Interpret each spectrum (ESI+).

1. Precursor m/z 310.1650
1) 88.039(15) <C3H6NO2+>
2) 97.029(22) <C5H5O2+>
3) 109.029(10) <C6H5O2+>
4) 111.044(8) <C6H7O2+>
5) 127.039(26) <C6H7O3+>
6) 141.055(14) <C7H9O3+>
7) 201.076(12) <C9H13O5+>
8) 233.102(15)
9) 250.144(11) <C14H20NO3+ (loss of C2H4O2)>
10) 292.082(9)
11) 292.119(14)
12) 293.113(10)
13) 293.148(9)
14) 310.165(100) <C16H24NO5+ (precursor)>
ID: Tentative composition C16H24NO5+. It comes off at 2.8 min.

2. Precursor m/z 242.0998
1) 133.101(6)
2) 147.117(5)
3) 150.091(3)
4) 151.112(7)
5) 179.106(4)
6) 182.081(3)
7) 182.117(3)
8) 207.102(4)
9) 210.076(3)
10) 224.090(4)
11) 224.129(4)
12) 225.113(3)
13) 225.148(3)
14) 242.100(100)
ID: Ion formula C9H17NNaO5+; adduct and structure open. This ion alone may not settle the call. It comes off at 1.2 min.

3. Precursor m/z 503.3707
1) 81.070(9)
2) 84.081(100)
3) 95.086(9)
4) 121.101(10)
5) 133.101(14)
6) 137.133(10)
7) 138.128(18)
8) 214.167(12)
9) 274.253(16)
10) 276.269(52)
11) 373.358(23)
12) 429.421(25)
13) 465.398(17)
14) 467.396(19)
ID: Low-mass fragments fit 138.128 C9H16N+, 137.133 C10H17+, 133.101 C10H13+, 121.101 C9H13+, 95.086 C7H11+, 84.081 C5H10N+, 81.070 C6H9+. Possible markers: 84.081 (lysine or pipecolate immonium). It comes off at 9.0 min.

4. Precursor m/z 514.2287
1) 109.065(49) <C7H9O+>
2) 131.071(95) <C6H11O3+>
3) 299.128(52)
4) 327.123(67)
5) 341.138(51)
6) 359.150(61)
7) 369.172(50)
8) 387.141(79)
9) 405.155(70) <C21H25O8+>
10) 415.130(52)
11) 419.164(64)
12) 433.142(53)
13) 447.155(50)
14) 465.174(100)
ID: Tentative composition C24H36NO11+. This spectrum alone may not be enough to confirm it. It comes off at 7.8 min.

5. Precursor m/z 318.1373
1) 83.086(100) <C6H11+>
2) 86.097(7) <C5H12N+>
3) 95.049(9) <C6H7O+>
4) 109.101(9) <C8H13+>
5) 111.081(54) <C7H11O+>
6) 133.101(11) <C10H13+>
7) 173.133(13) <C13H17+>
8) 191.143(11) <C13H19O+>
9) 205.123(46) <C13H17O2+>
10) 223.169(14) <C14H23O2+ (loss of HNO3S)>
11) 269.085(11) <C13H17O4S+ (loss of CH7NO)>
12) 287.095(28) <C13H19O5S+ (loss of CH5N)>
13) 301.111(6) <C14H21O5S+ (loss of NH3)>
14) 301.178(7)
ID: Tentative composition C14H24NO5S+. It comes off at 9.6 min.

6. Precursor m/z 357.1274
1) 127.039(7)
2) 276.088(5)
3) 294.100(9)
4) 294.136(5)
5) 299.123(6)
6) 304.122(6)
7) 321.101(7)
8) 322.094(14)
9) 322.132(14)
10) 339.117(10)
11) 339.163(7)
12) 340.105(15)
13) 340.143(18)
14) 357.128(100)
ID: Ion formula C13H22N2NaO8+; adduct and structure open. This ion alone may not settle the call. It comes off at 2.8 min.

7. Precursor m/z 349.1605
1) 83.049(10) <C5H7O+>
2) 102.055(34) <C4H8NO2+>
3) 127.039(23) <C6H7O3+>
4) 128.071(29) <C6H10NO2+>
5) 188.092(100) <C8H14NO4+>
6) 199.043(46)
7) 217.053(17)
8) 229.085(13)
9) 265.063(15)
10) 289.117(11) <C12H19NO7+•>
11) 317.113(18)
12) 317.150(18)
13) 331.127(16) <C14H21NO8+•>
14) 331.165(15)
ID: Likely formula C14H24N2O8 ([M+H]+, ion C14H25N2O8+). It comes off at 4.0 min.
Candidates for C14H24N2O8 [M+H]+, with the chance of each: 45% O=C(O)CCN(CCC(=O)O)CCN(CCC(=O)O)CCC(=O)O; 12% COC(=O)CN(CCN(CC(=O)OC)CC(=O)OC)CC(=O)OC; 43% other

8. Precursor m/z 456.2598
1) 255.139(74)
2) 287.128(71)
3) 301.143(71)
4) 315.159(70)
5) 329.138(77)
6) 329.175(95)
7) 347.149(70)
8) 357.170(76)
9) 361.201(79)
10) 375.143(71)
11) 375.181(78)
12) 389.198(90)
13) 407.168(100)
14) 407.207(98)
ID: Likely formula C23H34O8 ([M+NH4]+, ion C23H38NO8+). It comes off at 9.4 min.

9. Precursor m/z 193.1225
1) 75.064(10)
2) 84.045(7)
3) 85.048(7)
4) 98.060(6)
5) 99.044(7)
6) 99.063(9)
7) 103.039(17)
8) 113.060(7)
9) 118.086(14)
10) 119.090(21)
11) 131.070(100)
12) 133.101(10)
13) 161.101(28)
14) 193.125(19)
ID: Ion formula C12H17O2+; adduct and structure open. This ion alone may not settle the call. Some main peaks are unassigned, so the spectrum may be mixed. It comes off at 0.9 min.

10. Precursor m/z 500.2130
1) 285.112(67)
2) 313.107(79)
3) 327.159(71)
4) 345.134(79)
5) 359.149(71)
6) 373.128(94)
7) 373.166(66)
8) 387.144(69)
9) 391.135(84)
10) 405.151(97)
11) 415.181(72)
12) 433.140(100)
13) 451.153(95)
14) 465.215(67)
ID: Ion formula C23H34NO11+; adduct and structure open. A better scan would help confirm this. It comes off at 7.0 min.

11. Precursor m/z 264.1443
1) 83.049(55) <C5H7O+>
2) 85.029(37) <C4H5O2+>
3) 111.044(89) <C6H7O2+>
4) 126.055(60) <C6H8NO2+>
5) 127.039(36) <C6H7O3+>
6) 128.071(60) <C6H10NO2+>
7) 138.055(66) <C7H8NO2+>
8) 168.066(34) <C8H10NO3+ (loss of C3H12O3)>
9) 169.050(37) <C8H9O4+ (loss of C3H13NO2)>
10) 196.097(39) <C10H14NO3+ (loss of CH8O3)>
11) 200.092(36) <C9H14NO4+ (loss of C2H8O2)>
12) 214.108(55) <C10H16NO4+ (loss of CH6O2)>
13) 232.118(100) <C10H18NO5+ (loss of CH4O)>
14) 246.113(47)
ID: Likely formula C11H21NO6 ([M+H]+, ion C11H22NO6+). Likely class: Organooxygen compounds. It comes off at 1.7 min.

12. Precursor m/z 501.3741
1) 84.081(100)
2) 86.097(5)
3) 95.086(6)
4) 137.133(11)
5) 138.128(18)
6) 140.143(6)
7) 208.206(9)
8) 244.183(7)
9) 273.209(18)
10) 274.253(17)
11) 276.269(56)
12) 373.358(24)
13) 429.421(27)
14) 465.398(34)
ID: Losses from the precursor: HCl to 465.398. Low-mass fragments fit 140.143 C9H18N+, 138.128 C9H16N+, 137.133 C10H17+, 95.086 C7H11+, 86.097 C5H12N+, 84.081 C5H10N+. Possible markers: 84.081 (lysine or pipecolate immonium). It comes off at 9.0 min.

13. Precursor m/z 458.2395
1) 215.107(47) <C14H15O2+>
2) 243.139(45) <C16H19O2+>
3) 257.117(46)
4) 271.133(54)
5) 299.128(52)
6) 303.159(44)
7) 317.139(70)
8) 331.154(67) <C19H23O5+>
9) 349.165(62) <C19H25O6+>
10) 359.149(55) <C20H23O6+ (loss of C2H13NO3)>
11) 363.182(46)
12) 377.160(70) <C20H25O7+ (loss of C2H11NO2)>
13) 391.175(69) <C21H27O7+ (loss of CH9NO2)>
14) 409.190(100)
ID: Likely formula C22H32O9 ([M+NH4]+, ion C22H36NO9+). It comes off at 9.2 min.

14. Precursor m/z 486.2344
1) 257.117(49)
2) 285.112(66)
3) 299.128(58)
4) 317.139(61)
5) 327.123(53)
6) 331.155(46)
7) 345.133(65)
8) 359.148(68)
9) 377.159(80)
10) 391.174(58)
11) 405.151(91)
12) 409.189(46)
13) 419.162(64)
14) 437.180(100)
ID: Ion formula C23H36NO10+; adduct and structure open. It comes off at 9.0 min.

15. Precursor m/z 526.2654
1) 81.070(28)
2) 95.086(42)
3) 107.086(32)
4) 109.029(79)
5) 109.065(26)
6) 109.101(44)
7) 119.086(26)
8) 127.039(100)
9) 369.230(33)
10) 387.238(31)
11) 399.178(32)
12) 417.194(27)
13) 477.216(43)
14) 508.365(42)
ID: Low-mass fragments fit 127.039 C6H7O3+, 119.086 C9H11+, 109.101 C8H13+, 109.065 C7H9O+, 109.029 C6H5O2+, 107.086 C8H11+, 95.086 C7H11+, 81.070 C6H9+. It comes off at 9.4 min.

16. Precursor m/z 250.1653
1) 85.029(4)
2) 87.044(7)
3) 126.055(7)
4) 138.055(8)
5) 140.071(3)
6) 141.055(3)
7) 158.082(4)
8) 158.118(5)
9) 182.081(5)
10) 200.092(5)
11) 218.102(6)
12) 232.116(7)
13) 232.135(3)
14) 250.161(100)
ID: Low-mass fragments fit 158.118 C8H16NO2+, 87.044 C4H7O2+. It comes off at 0.7 min.

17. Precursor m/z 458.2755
1) 83.086(50) <C6H11+>
2) 93.070(29) <C7H9+>
3) 95.086(29) <C7H11+>
4) 109.065(32) <C7H9O+>
5) 111.081(38) <C7H11O+>
6) 112.112(33)
7) 117.055(100) <C5H9O3+>
8) 135.080(35) <C9H11O+>
9) 143.107(88) <C8H15O2+>
10) 154.123(30) <C9H16NO+>
11) 163.076(29) <C10H11O2+>
12) 349.204(29)
13) 377.201(30)
14) 409.231(54)
ID: Ion formula C23H40NO8+; adduct and structure open. A better scan would help confirm this. It comes off at 9.8 min.

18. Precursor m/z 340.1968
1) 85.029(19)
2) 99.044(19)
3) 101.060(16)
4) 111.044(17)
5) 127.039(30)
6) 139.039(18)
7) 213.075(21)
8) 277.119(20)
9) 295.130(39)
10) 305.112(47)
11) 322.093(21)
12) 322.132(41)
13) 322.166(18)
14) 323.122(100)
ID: Tentative composition C14H30NO8+. This spectrum alone may not be enough to confirm it. It comes off at 2.3 min.

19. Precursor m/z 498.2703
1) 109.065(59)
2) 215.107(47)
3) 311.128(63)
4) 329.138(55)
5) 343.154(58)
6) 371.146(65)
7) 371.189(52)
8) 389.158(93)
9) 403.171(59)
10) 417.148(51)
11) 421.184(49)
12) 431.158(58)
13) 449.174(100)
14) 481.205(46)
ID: Tentative composition C25H40NO9+. Some main peaks are unassigned, so the spectrum may be mixed. It comes off at 8.8 min.

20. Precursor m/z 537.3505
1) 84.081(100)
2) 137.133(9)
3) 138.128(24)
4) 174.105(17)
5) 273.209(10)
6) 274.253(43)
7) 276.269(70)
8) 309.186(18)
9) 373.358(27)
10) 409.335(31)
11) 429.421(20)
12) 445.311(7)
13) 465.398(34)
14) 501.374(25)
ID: Losses from the precursor: HCl to 501.374. Low-mass fragments fit 138.128 C9H16N+, 137.133 C10H17+, 84.081 C5H10N+. Possible markers: 84.081 (lysine or pipecolate immonium). It comes off at 9.2 min.

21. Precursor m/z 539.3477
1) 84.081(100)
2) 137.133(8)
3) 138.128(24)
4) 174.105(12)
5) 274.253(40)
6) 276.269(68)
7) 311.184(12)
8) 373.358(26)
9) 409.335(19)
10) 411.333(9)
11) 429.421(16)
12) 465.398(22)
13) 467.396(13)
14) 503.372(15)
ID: Losses from the precursor: HCl to 503.372. Low-mass fragments fit 138.128 C9H16N+, 137.133 C10H17+, 84.081 C5H10N+. Possible markers: 84.081 (lysine or pipecolate immonium). It comes off at 9.2 min.

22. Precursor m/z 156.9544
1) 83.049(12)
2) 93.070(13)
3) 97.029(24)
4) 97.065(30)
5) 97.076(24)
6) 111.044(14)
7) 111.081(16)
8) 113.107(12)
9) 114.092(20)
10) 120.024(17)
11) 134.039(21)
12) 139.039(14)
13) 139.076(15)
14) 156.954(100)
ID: No confident match or formula. It comes off at 0.8 min.

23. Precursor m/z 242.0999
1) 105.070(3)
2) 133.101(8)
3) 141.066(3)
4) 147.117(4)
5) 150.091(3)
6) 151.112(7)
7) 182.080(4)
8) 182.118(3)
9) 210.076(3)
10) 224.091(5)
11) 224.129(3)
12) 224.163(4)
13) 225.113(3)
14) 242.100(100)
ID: Ion formula C9H17NNaO5+; adduct and structure open. This ion alone may not settle the call. It comes off at 1.5 min.

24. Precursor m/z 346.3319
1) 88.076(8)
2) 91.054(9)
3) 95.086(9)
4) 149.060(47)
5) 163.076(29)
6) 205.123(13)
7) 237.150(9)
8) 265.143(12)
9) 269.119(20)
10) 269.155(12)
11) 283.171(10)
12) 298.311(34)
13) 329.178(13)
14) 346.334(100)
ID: Tentative composition C20H44NO3+. It comes off at 9.8 min.

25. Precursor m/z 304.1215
1) 95.049(39) <C6H7O+>
2) 97.065(18) <C6H9O+>
3) 149.096(14) <C10H13O+>
4) 159.117(7) <C12H15+>
5) 177.128(9) <C12H17O+>
6) 191.107(98) <C12H15O2+>
7) 205.122(12) <C13H17O2+ (loss of H5NO3S)>
8) 223.133(22) <C13H19O3+ (loss of H3NO2S)>
9) 227.073(9) <C11H15O3S+ (loss of C2H7NO2)>
10) 255.069(40) <C12H15O4S+ (loss of CH7NO)>
11) 255.159(20)
12) 273.079(100) <C12H17O5S+ (loss of CH5N)>
13) 287.095(17) <C13H19O5S+ (loss of NH3)>
14) 287.164(12)
ID: Tentative composition C13H22NO5S+. It comes off at 9.3 min.

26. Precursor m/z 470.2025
1) 315.123(58)
2) 325.144(54) <C20H21O4+>
3) 329.139(56) <C19H21O5+>
4) 343.155(76) <C20H23O5+>
5) 357.170(64) <C21H25O5+>
6) 361.128(66) <C19H21O7+>
7) 375.143(66) <C20H23O7+ (loss of C2H9NO3)>
8) 375.182(73)
9) 385.165(54)
10) 393.149(56)
11) 403.176(100)
12) 421.148(94)
13) 421.189(68)
14) 435.209(65)
ID: Likely formula C22H28O10 ([M+NH4]+, ion C22H32NO10+). It comes off at 7.7 min.

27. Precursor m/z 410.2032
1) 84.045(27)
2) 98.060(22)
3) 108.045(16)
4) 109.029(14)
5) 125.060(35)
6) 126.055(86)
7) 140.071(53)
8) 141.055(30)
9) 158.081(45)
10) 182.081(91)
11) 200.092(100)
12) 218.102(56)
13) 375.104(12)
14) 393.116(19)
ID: Low-mass fragments fit 158.081 C7H12NO3+, 141.055 C7H9O3+, 140.071 C7H10NO2+, 126.055 C6H8NO2+, 125.060 C7H9O2+, 109.029 C6H5O2+, 108.045 C6H6NO+, 98.060 C5H8NO+, 84.045 C4H6NO+. Possible markers: 84.045 (glutamate or glutamine fragment). Formula candidates: C17H32NO10+, score 0.19. It comes off at 2.9 min.

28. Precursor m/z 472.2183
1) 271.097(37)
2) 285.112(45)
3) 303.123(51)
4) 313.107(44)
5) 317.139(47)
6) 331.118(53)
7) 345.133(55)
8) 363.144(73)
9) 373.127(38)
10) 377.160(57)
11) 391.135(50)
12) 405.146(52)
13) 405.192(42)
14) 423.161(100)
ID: Tentative composition C22H34NO10+. This spectrum alone may not be enough to confirm it. It comes off at 8.4 min.

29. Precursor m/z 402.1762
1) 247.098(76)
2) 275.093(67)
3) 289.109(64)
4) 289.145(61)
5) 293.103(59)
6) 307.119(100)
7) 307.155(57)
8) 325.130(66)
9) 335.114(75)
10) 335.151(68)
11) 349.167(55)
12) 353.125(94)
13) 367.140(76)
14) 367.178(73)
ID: Likely formula C18H24O9 ([M+NH4]+, ion C18H28NO9+). It comes off at 6.2 min.

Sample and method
Source given for the study: Ocean Environmental Samples
Mass spectrometer: Q Exactive
Sample metadata: method: Q Exactive LC-MS
Title: 220420 PlumesBlooms EnvMetabOrbi
Tags: Ocean
Accession: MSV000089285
